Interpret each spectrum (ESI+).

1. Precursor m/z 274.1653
* 72.0811 -> 4 <C4H10N+>
* 84.0809 -> 7 <C5H10N+>
* 86.0964 -> 31 <C5H12N+>
* 87.0439 -> 7 <C4H7O2+>
* 95.0856 -> 6 <C7H11+>
* 97.0649 -> 4
* 101.0593 -> 3
* 108.0622 -> 4
* 115.0628 -> 3
* 123.0801 -> 4 <C8H11O+>
* 142.0861 -> 7 <C7H12NO2+>
* 142.9318 -> 4
* 147.1175 -> 4
* 147.9589 -> 3
* 151.0750 -> 4
* 192.1385 -> 6 <C12H18NO+ (loss of CH6O4)>
* 204.9338 -> 6
* 210.1481 -> 5 <C12H20NO2+ (loss of CH2O2 + H2O)>
* 210.9512 -> 4
* 215.0898 -> 5
* 216.1240 -> 5 <C10H18NO4+ (loss of C3H6O)>
* 228.1596 -> 100 <C12H22NO3+ (loss of CH2O2)>
* 229.1635 -> 5
* 232.9281 -> 17
* 239.0917 -> 7
* 250.9403 -> 4
* 257.1018 -> 7
* 274.1651 -> 14 <C13H24NO5+ precursor>
Call: Likely formula C13H23NO5 ([M+H]+, ion C13H24NO5+). Likely class: Carboxylic acids and derivatives. Retention time: 1.3 min.

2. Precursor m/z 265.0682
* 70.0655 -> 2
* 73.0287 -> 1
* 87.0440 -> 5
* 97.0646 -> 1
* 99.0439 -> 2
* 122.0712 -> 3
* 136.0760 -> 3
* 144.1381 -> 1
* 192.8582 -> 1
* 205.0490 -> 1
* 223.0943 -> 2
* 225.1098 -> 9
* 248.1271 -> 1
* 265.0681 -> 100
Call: Small ions: 87.0440 C4H7O2+, 73.0287 C3H5O2+, 70.0655 C4H8N+. Retention time: 1.4 min.

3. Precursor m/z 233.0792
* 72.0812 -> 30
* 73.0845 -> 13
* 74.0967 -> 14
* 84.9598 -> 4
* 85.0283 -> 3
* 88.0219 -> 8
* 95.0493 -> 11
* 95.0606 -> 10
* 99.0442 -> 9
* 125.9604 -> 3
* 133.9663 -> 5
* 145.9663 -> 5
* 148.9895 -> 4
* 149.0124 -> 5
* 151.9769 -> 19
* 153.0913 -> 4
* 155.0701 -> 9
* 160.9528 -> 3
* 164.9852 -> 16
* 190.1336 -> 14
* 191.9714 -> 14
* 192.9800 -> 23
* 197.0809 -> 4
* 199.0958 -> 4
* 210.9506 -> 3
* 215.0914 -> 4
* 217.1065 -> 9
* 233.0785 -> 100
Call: Best ion formula, uncertain: C11H14NaO4+. A better scan would help confirm this. Some main peaks are unassigned, so the spectrum may be mixed. Retention time: 1.3 min.

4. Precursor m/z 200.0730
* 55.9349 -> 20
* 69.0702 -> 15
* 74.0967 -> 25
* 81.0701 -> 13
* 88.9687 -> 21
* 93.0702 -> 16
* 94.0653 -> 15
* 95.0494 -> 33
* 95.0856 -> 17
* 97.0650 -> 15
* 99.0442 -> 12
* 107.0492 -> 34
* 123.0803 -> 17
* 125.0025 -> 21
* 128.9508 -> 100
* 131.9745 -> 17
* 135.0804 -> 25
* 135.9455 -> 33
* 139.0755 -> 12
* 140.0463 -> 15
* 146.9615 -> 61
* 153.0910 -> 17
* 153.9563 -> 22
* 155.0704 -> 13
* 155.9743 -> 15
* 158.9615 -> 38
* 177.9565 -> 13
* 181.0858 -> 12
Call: Small ions: 95.0856 C7H11+, 94.0653 C6H8N+, 93.0702 C7H9+, 81.0701 C6H9+, 74.0967 C4H12N+, 69.0702 C5H9+. Retention time: 1.2 min.

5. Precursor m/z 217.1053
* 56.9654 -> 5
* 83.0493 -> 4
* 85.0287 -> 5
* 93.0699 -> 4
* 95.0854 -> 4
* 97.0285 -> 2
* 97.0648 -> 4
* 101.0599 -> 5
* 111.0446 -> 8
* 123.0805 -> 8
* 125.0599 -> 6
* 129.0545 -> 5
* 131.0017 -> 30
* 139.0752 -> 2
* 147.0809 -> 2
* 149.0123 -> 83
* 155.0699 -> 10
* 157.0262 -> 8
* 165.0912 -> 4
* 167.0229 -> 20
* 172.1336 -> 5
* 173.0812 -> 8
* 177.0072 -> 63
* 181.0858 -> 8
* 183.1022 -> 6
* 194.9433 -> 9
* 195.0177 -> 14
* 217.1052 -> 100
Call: Best ion formula, uncertain: C9H14N4NaO+. A better scan would help confirm this. Some main peaks are unassigned, so the spectrum may be mixed. Retention time: 1.3 min.

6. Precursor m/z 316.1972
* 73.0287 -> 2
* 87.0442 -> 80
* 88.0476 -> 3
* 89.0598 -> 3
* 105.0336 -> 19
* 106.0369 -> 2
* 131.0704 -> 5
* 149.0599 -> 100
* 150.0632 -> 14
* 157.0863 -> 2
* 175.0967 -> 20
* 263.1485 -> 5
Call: Small ions: 87.0442 C4H7O2+. Retention time: 1.4 min.

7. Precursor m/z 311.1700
* 57.0705 -> 7 <C4H9+>
* 69.0703 -> 4
* 70.0657 -> 4
* 73.0287 -> 70 <C3H5O2+>
* 74.0969 -> 8
* 77.1021 -> 3
* 79.0627 -> 4
* 85.0290 -> 3
* 86.0967 -> 6
* 87.0441 -> 5 <C4H7O2+>
* 89.0599 -> 100 <C4H9O2+>
* 89.9826 -> 4
* 110.0713 -> 4
* 133.0862 -> 43
* 153.0920 -> 4
* 177.1135 -> 5 <C8H17O4+>
* 239.1493 -> 8 <C10H23O6+ (loss of C3H4O2)>
* 242.1171 -> 4
* 266.1862 -> 5
* 283.1759 -> 6 <C12H27O7+ (loss of CO)>
Call: [M+H]+ of C13H26O8; a weak lead is O=COCCOCCOCCOCCOCCOCCO or something close to it. Likely class: Carboxylic acids and derivatives. Retention time: 1.4 min.
Candidates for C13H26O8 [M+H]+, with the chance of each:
- O=COCCOCCOCCOCCOCCOCCO: 41%
- O=C(O)CCOCCOCCOCCOCCOCCO: 3%
- not listed: 56%

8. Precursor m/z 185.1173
* 79.0546 -> 14 <C6H7+>
* 81.0701 -> 21 <C6H9+>
* 84.9599 -> 100
* 85.0650 -> 80 <C5H9O+>
* 93.0701 -> 16 <C7H9+ (loss of C3H8O3)>
* 95.0856 -> 15 <C7H11+ (loss of C3H6O3)>
* 97.0650 -> 18 <C6H9O+ (loss of C4H8O2)>
* 102.9704 -> 20
* 107.0855 -> 49 <C8H11+ (loss of C2H6O3)>
* 109.0649 -> 70 <C7H9O+ (loss of C3H8O2)>
* 109.1013 -> 25 <C8H13+ (loss of C2H4O3)>
* 111.0804 -> 14 <C7H11O+ (loss of C3H6O2)>
* 113.9638 -> 19
* 117.9798 -> 21
* 121.1013 -> 24 <C9H13+ (loss of CH2O2 + H2O)>
* 123.0804 -> 23 <C8H11O+ (loss of C2H6O2)>
* 125.0598 -> 41 <C7H9O2+ (loss of C3H8O)>
* 125.0964 -> 31 <C8H13O+ (loss of C2H4O2)>
* 126.0552 -> 27
* 131.0855 -> 16 <C10H11+ (loss of 3 H2O)>
* 133.0648 -> 25 <C9H9O+ (loss of CH8O2)>
* 139.1118 -> 17 <C9H15O+ (loss of CH2O2)>
* 143.9969 -> 24
* 149.0965 -> 23 <C10H13O+ (loss of 2 H2O)>
* 151.0755 -> 51 <C9H11O2+ (loss of CH6O)>
* 153.0549 -> 14
* 167.1067 -> 54 <C10H15O2+ (loss of H2O)>
* 169.0861 -> 30 <C9H13O3+ (loss of CH4)>
Call: Likely formula C10H16O3 ([M+H]+, ion C10H17O3+). Retention time: 1.3 min.

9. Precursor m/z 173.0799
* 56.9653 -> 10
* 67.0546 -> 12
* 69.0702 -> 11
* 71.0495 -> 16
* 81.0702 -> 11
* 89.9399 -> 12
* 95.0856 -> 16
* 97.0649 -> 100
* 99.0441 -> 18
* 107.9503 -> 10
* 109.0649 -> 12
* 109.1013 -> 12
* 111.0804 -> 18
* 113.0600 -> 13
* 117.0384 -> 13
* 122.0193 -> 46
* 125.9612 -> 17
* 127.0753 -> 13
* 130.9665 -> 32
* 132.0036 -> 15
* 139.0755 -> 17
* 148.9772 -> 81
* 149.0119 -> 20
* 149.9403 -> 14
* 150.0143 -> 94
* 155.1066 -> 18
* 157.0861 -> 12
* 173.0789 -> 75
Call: Precursor loses CH2O2 to 127.0753, C2H4O2 to 113.0600, CH2O2 + H2O to 109.0649. Small ions: 95.0856 C7H11+, 81.0702 C6H9+, 71.0495 C4H7O+, 69.0702 C5H9+, 67.0546 C5H7+. Retention time: 1.3 min.

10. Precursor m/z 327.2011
* 73.0288 -> 9 <C3H5O2+>
* 85.0286 -> 4
* 87.0443 -> 8 <C4H7O2+>
* 89.0599 -> 100 <C4H9O2+>
* 90.0631 -> 3
* 115.0753 -> 3
* 133.0860 -> 52
* 177.1123 -> 13 <C8H17O4+>
* 195.1231 -> 4 <C8H19O5+>
* 283.1752 -> 18 <C12H27O7+ (loss of C2H4O)>
* 287.0456 -> 4
* 327.1980 -> 4 <C14H31O8+ precursor>
Call: [M+H]+ of C14H30O8; best candidate, uncertain: heptaethylene glycol, OCCOCCOCCOCCOCCOCCOCCO. Likely class: Organooxygen compounds. Retention time: 1.4 min.
Candidates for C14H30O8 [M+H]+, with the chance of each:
- heptaethylene glycol, OCCOCCOCCOCCOCCOCCOCCO: 58%
- not listed: 42%

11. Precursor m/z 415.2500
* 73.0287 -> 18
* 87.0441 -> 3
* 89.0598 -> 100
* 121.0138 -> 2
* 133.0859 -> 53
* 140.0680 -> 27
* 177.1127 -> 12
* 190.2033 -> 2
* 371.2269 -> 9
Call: Small ions: 89.0598 C4H9O2+, 73.0287 C3H5O2+. Retention time: 1.3 min.

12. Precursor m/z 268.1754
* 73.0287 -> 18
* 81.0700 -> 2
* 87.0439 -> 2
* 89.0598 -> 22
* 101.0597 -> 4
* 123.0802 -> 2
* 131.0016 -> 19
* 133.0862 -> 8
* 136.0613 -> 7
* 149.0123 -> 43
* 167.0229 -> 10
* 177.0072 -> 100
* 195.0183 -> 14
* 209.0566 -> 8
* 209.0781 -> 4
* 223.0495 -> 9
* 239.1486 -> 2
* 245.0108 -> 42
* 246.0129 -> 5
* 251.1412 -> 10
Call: Best ion formula, uncertain: C11H26NO6+. A better scan would help confirm this. Some main peaks are unassigned, so the spectrum may be mixed. Retention time: 1.4 min.

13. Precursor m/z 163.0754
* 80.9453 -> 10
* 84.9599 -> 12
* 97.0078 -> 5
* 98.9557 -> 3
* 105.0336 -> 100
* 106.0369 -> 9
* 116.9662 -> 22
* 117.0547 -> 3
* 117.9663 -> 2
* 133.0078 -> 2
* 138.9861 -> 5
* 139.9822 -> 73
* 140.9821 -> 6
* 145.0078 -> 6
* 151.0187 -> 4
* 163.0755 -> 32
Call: Composition C10H11O2+; not identified further. May be an in-source fragment. Retention time: 1.3 min.

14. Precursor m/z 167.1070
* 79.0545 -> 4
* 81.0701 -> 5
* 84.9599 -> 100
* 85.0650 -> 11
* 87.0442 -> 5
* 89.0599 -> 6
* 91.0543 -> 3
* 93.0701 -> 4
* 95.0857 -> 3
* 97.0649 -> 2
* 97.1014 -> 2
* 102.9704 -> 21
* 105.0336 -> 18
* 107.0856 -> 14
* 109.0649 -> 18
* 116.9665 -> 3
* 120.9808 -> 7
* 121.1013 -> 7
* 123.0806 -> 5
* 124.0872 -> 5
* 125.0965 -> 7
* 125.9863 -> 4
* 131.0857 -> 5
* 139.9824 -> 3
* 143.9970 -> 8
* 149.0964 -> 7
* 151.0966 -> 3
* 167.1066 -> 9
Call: Likely formula C10H14O2 ([M+H]+, ion C10H15O2+). Some main peaks are unassigned, so the spectrum may be mixed. Retention time: 1.3 min.

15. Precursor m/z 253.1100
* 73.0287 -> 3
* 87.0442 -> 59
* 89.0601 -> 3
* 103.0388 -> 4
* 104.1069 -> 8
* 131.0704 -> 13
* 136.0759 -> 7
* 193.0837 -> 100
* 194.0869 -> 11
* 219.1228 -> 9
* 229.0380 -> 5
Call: Small ions: 87.0442 C4H7O2+. Retention time: 1.4 min.

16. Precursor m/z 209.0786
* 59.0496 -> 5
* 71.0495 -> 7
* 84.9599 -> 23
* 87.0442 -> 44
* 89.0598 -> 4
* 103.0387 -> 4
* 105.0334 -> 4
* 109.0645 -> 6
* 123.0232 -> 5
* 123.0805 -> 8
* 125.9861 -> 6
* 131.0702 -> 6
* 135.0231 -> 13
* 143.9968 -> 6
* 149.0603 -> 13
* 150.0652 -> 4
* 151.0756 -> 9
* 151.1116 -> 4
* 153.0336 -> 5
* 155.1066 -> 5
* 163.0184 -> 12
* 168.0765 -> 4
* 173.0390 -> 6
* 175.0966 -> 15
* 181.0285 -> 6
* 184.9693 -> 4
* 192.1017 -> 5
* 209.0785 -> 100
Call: Best ion formula, uncertain: C9H14NaO4+. Retention time: 1.3 min.

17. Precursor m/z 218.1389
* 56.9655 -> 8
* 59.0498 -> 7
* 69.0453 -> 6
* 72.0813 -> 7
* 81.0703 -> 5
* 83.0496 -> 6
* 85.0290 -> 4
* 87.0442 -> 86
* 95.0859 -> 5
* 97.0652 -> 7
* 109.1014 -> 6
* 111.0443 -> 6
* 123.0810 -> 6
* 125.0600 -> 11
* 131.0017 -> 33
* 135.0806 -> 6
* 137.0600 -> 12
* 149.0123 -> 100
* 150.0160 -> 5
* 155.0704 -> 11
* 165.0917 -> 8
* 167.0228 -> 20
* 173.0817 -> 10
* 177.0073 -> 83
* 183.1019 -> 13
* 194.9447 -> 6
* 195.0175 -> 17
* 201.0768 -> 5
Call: Likely formula C10H16O4 ([M+NH4]+, ion C10H20NO4+). Some main peaks are unassigned, so the spectrum may be mixed. Retention time: 1.4 min.

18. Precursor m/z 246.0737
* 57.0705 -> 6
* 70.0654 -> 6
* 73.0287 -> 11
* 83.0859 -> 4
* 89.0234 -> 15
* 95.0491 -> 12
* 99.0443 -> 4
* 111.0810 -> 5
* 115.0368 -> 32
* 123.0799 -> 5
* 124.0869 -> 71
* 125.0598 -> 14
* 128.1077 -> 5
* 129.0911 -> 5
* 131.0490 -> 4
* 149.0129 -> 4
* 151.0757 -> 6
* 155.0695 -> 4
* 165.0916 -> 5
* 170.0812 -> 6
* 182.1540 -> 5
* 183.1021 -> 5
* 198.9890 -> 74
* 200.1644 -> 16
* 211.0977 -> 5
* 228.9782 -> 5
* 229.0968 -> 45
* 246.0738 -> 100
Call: Best ion formula, uncertain: C11H13NNaO4+. A better scan would help confirm this. Retention time: 1.3 min.

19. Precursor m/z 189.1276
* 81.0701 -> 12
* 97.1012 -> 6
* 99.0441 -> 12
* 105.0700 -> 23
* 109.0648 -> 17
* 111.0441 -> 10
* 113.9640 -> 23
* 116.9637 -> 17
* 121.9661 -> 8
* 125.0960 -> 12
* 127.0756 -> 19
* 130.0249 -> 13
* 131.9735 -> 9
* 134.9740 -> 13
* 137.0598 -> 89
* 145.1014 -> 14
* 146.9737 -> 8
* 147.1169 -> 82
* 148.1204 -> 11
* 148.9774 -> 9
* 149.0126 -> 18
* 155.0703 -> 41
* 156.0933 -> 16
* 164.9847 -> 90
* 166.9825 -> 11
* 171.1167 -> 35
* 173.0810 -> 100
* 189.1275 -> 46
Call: Best ion formula, uncertain: C13H17O+. Some main peaks are unassigned, so the spectrum may be mixed. Retention time: 1.3 min.

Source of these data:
Species: Homo sapiens
Instrument: Q Exactive
Time: day 6
Extract: ethanol-water (9:1)
Method: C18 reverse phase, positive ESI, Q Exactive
Material: feces
